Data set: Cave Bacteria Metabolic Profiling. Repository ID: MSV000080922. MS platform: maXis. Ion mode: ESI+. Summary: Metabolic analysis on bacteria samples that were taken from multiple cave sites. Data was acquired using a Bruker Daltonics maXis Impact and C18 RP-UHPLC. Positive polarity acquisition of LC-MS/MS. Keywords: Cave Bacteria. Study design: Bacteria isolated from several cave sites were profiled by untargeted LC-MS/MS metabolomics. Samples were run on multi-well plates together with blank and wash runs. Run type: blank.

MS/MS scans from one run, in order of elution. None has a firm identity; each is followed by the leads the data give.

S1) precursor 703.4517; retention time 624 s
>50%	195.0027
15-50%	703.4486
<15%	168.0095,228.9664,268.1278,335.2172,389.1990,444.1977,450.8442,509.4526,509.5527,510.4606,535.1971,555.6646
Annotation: Ion formula probably C35H69NaO10P+.
Fragment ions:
- 195.0027 = C3H9NaO6P+
- 703.4486 = precursor

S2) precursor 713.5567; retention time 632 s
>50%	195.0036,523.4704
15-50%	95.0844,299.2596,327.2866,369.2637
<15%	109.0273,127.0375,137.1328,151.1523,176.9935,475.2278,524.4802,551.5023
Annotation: Precursor loses C6H10O5 to 551.5023. No formula scored well. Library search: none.

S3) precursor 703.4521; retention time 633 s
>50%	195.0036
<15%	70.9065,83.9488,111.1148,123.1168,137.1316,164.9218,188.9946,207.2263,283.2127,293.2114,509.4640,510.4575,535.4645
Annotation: Ion formula probably C35H69NaO10P+.
Fragment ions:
- 123.1168 = C9H15+

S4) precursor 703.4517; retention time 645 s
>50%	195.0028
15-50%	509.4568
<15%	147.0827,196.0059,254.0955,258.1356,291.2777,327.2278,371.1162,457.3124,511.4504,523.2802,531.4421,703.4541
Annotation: Ion formula probably C35H69NaO10P+.
Fragment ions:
- 195.0028 = C3H9NaO6P+
- 703.4541 = precursor

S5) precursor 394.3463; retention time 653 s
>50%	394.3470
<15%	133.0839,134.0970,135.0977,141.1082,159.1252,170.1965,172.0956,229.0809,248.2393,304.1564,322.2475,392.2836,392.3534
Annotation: Ion formula probably C28H44N+. This scan alone may not settle the call.

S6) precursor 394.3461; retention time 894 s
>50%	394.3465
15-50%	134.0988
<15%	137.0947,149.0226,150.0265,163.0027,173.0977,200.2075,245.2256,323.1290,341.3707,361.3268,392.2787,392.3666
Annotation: Ion formula probably C28H44N+. This scan alone may not settle the call.

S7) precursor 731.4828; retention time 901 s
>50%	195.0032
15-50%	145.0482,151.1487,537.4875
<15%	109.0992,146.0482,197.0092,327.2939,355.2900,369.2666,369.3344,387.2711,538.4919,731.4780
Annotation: Ion C37H73NaO10P+, likely [M+Na]+ of C37H73O10P; structure open. Likely class: Glycerophospholipids. Confidence 0.74.
Fragment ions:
- 151.1487 = C11H19+
- 369.3344 = C23H45O3+
- 731.4780 = precursor

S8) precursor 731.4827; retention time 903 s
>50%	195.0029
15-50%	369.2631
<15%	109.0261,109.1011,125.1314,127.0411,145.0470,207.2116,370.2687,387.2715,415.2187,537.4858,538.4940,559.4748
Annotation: Ion formula probably C37H73NaO10P+.
Fragment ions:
- 109.0261 = C4H6NaO2+
- 109.1011 = C8H13+
- 125.1314 = C9H17+
- 145.0470 = C4H10NaO4+
- 195.0029 = C3H9NaO6P+
- 207.2116 = C15H27+
- 415.2187 = C19H37NaO6P+

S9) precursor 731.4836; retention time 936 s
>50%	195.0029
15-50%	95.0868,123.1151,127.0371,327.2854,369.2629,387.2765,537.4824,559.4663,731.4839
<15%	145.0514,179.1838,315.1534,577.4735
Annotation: Ion formula probably C37H73NaO10P+.
Fragment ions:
- 95.0868 = C7H11+
- 127.0371 = C4H8NaO3+
- 145.0514 = C6H9O4+
- 195.0029 = C3H9NaO6P+
- 731.4839 = precursor

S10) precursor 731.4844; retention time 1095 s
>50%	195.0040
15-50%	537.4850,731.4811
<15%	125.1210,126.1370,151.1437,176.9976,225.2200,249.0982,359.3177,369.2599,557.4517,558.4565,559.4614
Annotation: Ion C37H73NaO10P+, likely [M+Na]+ of C37H73O10P; structure open. Likely class: Glycerophospholipids. Confidence 0.74.
Fragment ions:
- 225.2200 = C15H29O+
- 249.0982 = C10H17O7+
- 359.3177 = C21H43O4+
- 731.4811 = precursor

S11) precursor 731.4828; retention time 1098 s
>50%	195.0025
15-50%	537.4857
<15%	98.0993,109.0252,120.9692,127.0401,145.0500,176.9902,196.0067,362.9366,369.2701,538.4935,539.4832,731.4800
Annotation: Ion C37H73NaO10P+, likely [M+Na]+ of C37H73O10P; structure open. Likely class: Glycerophospholipids. Confidence 0.74.
Fragment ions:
- 109.0252 = C4H6NaO2+
- 120.9692 = C2H2O4P+
- 127.0401 = C6H7O3+
- 145.0500 = C6H9O4+
- 195.0025 = C3H9NaO6P+
- 731.4800 = precursor

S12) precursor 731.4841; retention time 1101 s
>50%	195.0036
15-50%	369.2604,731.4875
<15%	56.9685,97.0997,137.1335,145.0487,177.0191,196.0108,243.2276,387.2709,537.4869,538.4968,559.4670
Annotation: Ion C37H73NaO10P+, likely [M+Na]+ of C37H73O10P; structure open. Confidence 0.74.
Fragment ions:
- 97.0997 = C7H13+
- 137.1335 = C10H17+
- 177.0191 = C9H5O4+
- 731.4875 = precursor

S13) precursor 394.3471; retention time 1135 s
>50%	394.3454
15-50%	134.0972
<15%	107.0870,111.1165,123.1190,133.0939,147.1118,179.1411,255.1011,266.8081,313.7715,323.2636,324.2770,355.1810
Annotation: Likely DODPA, CC(C)(C)CC(C)(C)c1ccc(Nc2ccc(C(C)(C)CC(C)(C)C)cc2)cc1 (C28H43N, [M+H]+).

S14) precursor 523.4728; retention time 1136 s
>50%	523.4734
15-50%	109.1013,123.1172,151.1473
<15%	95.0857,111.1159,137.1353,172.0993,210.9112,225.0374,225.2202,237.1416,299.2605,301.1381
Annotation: Formula candidates: C33H63O4+, score 0.58. The first would be C33H62O4 as [M+H]+. Assuming C33H63O4+: fragment formulas: 299.2605 C18H35O3+, 225.2202 C15H29O+, 151.1473 C11H19+, 123.1172 C9H15+, 111.1159 C8H15+, 109.1013 C8H13+, 95.0857 C7H11+. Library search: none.

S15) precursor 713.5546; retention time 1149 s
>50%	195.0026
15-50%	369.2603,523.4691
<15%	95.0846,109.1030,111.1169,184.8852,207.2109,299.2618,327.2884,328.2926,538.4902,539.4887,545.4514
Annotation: Low-mass fragments fit 111.1169 C8H15+, 109.1030 C8H13+. No formula scored well. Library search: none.

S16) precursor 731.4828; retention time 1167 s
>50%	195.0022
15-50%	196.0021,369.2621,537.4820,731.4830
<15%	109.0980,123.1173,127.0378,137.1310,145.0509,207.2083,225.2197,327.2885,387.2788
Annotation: Ion C37H73NaO10P+, likely [M+Na]+ of C37H73O10P; structure open. Likely class: Glycerophospholipids. Confidence 0.74.
Fragment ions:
- 123.1173 = C9H15+
- 145.0509 = C6H9O4+
- 195.0022 = C3H9NaO6P+
- 225.2197 = C15H29O+
- 327.2885 = C20H39O3+
- 731.4830 = precursor
